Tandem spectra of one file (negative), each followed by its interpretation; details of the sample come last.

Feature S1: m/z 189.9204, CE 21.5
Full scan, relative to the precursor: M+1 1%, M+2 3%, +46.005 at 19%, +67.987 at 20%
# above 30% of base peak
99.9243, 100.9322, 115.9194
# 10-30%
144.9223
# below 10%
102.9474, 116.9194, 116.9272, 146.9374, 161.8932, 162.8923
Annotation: Likely inorganic or metal-containing ion. Confidence 0.80. Retention time: 155 s.

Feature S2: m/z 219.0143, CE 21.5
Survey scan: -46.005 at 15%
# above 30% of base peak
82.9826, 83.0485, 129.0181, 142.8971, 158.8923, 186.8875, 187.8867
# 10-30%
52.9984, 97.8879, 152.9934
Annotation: Likely inorganic or metal-containing ion. Confidence 0.65. Retention time: 155 s.

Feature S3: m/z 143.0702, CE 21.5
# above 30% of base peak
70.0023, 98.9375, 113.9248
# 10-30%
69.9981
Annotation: Likely inorganic or metal-containing ion. This scan alone may not settle the call. Confidence 0.78. The spectrum may be mixed. Retention time: 156 s.

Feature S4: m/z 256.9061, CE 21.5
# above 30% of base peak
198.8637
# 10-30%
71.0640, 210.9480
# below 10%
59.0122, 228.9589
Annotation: Likely inorganic or metal-containing ion. This scan alone may not settle the call. Confidence 0.78. The spectrum may be mixed. Retention time: 156 s.

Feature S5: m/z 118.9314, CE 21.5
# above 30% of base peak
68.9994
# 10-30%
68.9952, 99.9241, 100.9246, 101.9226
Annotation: Likely inorganic or metal-containing ion. This scan alone may not settle the call. Confidence 0.78. The spectrum may be mixed. Retention time: 156 s.

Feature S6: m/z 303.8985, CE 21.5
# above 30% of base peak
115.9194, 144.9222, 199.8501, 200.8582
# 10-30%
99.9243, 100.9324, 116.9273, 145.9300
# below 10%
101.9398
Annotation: Likely inorganic or metal-containing ion. Confidence 0.80. Retention time: 157 s.

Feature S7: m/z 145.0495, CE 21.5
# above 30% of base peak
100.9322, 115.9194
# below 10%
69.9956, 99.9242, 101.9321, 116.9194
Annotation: Likely inorganic or metal-containing ion. Confidence 0.80. The spectrum may be mixed. Retention time: 157 s.

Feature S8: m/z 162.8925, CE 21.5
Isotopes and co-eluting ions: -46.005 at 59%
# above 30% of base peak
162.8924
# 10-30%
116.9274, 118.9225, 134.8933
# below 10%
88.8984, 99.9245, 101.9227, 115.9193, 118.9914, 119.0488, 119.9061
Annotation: Likely inorganic or metal-containing ion. Confidence 0.80. Retention time: 157 s.

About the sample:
Sample origin: Solanum lycopersicum
Acquired on: Thermo Q Exactive Plus Orbitrap
Preparation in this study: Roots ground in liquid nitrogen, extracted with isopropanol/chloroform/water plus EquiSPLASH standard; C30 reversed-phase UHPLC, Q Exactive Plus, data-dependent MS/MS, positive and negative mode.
Method: C30 reversed phase, negative mode
Extract: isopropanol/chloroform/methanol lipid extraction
Strain: Moneymaker
Treatment: control (no waterlogging)
Material: roots
Study: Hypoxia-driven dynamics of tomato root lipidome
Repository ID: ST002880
